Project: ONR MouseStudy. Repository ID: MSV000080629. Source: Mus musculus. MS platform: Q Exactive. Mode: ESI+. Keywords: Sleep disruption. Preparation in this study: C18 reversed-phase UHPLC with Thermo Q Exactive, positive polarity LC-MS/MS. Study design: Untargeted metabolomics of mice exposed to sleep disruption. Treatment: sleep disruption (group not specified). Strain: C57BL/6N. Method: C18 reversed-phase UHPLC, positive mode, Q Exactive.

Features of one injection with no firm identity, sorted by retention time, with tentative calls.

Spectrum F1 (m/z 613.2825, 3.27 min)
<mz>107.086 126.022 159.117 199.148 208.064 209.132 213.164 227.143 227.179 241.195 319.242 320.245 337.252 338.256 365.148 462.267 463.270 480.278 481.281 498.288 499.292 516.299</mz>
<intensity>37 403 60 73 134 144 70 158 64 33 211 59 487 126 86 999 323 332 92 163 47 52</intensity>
<ann>"" "C2H8NO3S+" "C12H15+" "C15H19+" "C7H14NO4S+" "" "C16H21+" "C16H19O+" "C17H23+" "" "" "" "" "" "" "C22H40NO9+ (C4H9NOS2 lost)" "" "C22H42NO10+ (C4H7NS2 lost)" "" "" "" "C26H46NO7S+ (H3NO3S lost)"</ann>
Call: [M+NH4]+ of C26H45NO10S2; a weak lead is 3-Sulfocholyltaurine, CC(CCC(=O)NCCS(=O)(=O)O)C1CCC2C3C(O)CC4CC(OS(=O)(=O)O)CCC4(C)C3CC(O)C12C or something close to it. Class: Steroids and steroid derivatives.
Chance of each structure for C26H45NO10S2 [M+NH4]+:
  3-Sulfocholyltaurine, CC(CCC(=O)NCCS(=O)(=O)O)C1CCC2C3C(O)CC4CC(OS(=O)(=O)O)CCC4(C)C3CC(O)C12C 28%
  CC(CCC(=O)NCCS(=O)(=O)O)C1CCC2C3C(OS(=O)(=O)O)CC4CC(O)CCC4(C)C3CC(O)C12C 14%
  CC(CCC(=O)NCCS(=O)(=O)O)C1CCC2C3C(O)CC4CC(O)CCC4(C)C3CC(OS(=O)(=O)O)C12C (in silico) 3%
  not listed 55%

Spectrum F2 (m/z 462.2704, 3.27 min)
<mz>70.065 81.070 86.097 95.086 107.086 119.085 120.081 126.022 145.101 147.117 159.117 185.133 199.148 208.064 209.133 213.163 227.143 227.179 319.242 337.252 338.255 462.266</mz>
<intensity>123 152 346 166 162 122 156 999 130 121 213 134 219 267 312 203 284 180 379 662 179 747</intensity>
<ann>"C4H8N+" "C6H9+" "C5H12N+" "C7H11+" "C8H11+" "C9H11+" "C8H10N+" "C2H8NO3S+" "C11H13+" "C11H15+" "C12H15+" "C14H17+" "C15H19+" "C7H14NO4S+" "C16H17+" "C16H21+" "C16H19O+" "C17H23+" "C24H31+ (C2H9NO4S lost)" "C24H33O+ (C2H7NO3S lost)" "" "C26H40NO4S+ (precursor)"</ann>
Call: Ion formula probably C26H40NO4S+.

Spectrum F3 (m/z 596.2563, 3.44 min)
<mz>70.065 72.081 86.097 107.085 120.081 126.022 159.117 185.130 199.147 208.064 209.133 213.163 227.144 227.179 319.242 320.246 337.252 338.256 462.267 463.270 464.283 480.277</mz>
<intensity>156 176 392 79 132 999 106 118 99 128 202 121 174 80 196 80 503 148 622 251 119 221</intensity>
<ann>"C4H8N+" "C4H10N+" "C5H12N+" "C8H11+" "C8H10N+" "C2H8NO3S+" "C12H15+" "" "C15H19+" "C7H14NO4S+" "C16H17+" "C16H21+" "C16H19O+" "C17H23+" "C24H31+" "" "C24H33O+" "" "" "" "" "C22H42NO10+ (C4H4S2 lost)"</ann>
Call: [M+H]+ of C26H45NO10S2; a weak lead is 3-Sulfocholyltaurine, CC(CCC(=O)NCCS(=O)(=O)O)C1CCC2C3C(O)CC4CC(OS(=O)(=O)O)CCC4(C)C3CC(O)C12C or something close to it.
Chance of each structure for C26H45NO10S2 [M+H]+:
  3-Sulfocholyltaurine, CC(CCC(=O)NCCS(=O)(=O)O)C1CCC2C3C(O)CC4CC(OS(=O)(=O)O)CCC4(C)C3CC(O)C12C 14%
  not listed 86%

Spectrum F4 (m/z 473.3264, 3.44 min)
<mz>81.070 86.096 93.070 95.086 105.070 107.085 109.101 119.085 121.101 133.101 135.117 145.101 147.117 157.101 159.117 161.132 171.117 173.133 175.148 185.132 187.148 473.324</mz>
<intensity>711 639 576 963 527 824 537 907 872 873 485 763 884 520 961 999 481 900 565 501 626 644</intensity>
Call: Fragments with one fitting formula: 173.133 C13H17+, 171.117 C13H15+, 161.132 C12H17+, 159.117 C12H15+, 157.101 C12H13+, 147.117 C11H15+, 145.101 C11H13+, 135.117 C10H15+, 133.101 C10H13+, 121.101 C9H13+, 119.085 C9H11+, 109.101 C8H13+, 107.085 C8H11+, 105.070 C8H9+, 95.086 C7H11+, 93.070 C7H9+, 86.096 C5H12N+, 81.070 C6H9+. Possible markers: 86.096 (leucine or isoleucine immonium). No formula scored well. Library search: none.

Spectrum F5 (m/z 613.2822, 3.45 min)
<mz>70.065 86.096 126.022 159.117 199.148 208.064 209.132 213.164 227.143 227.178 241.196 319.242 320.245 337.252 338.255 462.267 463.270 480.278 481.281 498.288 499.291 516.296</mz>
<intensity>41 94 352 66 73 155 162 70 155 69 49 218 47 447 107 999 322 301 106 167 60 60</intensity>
<ann>"C4H8N+" "C5H12N+" "C2H8NO3S+" "C12H15+" "C15H19+" "C7H14NO4S+" "" "C16H21+" "C16H19O+" "C17H23+" "C18H25+" "" "" "" "" "" "" "C22H42NO10+ (C4H7NS2 lost)" "" "" "" ""</ann>
Call: [M+NH4]+ of C26H45NO10S2; a weak lead is 3-Sulfocholyltaurine, CC(CCC(=O)NCCS(=O)(=O)O)C1CCC2C3C(O)CC4CC(OS(=O)(=O)O)CCC4(C)C3CC(O)C12C or something close to it. Class: Steroids and steroid derivatives.
Chance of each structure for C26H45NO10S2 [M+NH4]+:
  3-Sulfocholyltaurine, CC(CCC(=O)NCCS(=O)(=O)O)C1CCC2C3C(O)CC4CC(OS(=O)(=O)O)CCC4(C)C3CC(O)C12C 28%
  CC(CCC(=O)NCCS(=O)(=O)O)C1CCC2C3C(OS(=O)(=O)O)CC4CC(O)CCC4(C)C3CC(O)C12C 14%
  CC(CCC(=O)NCCS(=O)(=O)O)C1CCC2C3C(O)CC4CC(O)CCC4(C)C3CC(OS(=O)(=O)O)C12C (in silico) 3%
  not listed 55%

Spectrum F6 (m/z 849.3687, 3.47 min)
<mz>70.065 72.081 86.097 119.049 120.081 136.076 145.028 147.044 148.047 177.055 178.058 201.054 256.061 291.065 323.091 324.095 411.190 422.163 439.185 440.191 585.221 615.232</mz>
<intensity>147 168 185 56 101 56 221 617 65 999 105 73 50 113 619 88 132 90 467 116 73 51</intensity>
<ann>"C4H8N+" "C4H10N+" "C5H12N+" "C8H7O+" "C8H10N+" "C8H10NO+" "" "C9H7O2+" "" "C10H9O3+" "" "" "" "" "" "" "" "" "" "" "" ""</ann>
Call: Ion formula probably C40H62N2NaO12S2+. This ion alone may not settle the call.

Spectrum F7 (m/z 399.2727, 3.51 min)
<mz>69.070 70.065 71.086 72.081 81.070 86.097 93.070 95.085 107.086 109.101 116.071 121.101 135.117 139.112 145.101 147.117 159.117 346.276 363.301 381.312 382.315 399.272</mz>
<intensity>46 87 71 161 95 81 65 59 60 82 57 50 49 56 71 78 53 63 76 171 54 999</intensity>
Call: Fragments with one fitting formula: 159.117 C12H15+, 147.117 C11H15+, 145.101 C11H13+, 135.117 C10H15+, 121.101 C9H13+, 116.071 C5H10NO2+, 109.101 C8H13+, 107.086 C8H11+, 95.085 C7H11+, 93.070 C7H9+, 86.097 C5H12N+, 81.070 C6H9+, 72.081 C4H10N+, 71.086 C5H11+, 70.065 C4H8N+, 69.070 C5H9+. Possible markers: 86.097 (leucine or isoleucine immonium), 70.065 (proline immonium). No formula scored well. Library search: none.

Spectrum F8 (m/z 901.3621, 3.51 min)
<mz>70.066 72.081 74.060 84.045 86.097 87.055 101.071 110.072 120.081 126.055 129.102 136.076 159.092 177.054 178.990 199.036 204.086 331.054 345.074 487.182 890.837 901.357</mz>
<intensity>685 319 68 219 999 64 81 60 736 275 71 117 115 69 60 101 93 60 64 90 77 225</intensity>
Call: Fragments with one fitting formula: 129.102 C6H13N2O+, 120.081 C8H10N+, 101.071 C4H9N2O+, 87.055 C3H7N2O+, 86.097 C5H12N+, 84.045 C4H6NO+, 74.060 C3H8NO+, 72.081 C4H10N+, 70.066 C4H8N+. Possible markers: 120.081 (phenylalanine immonium), 86.097 (leucine or isoleucine immonium), 84.045 (glutamate or glutamine fragment). No formula scored well. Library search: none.
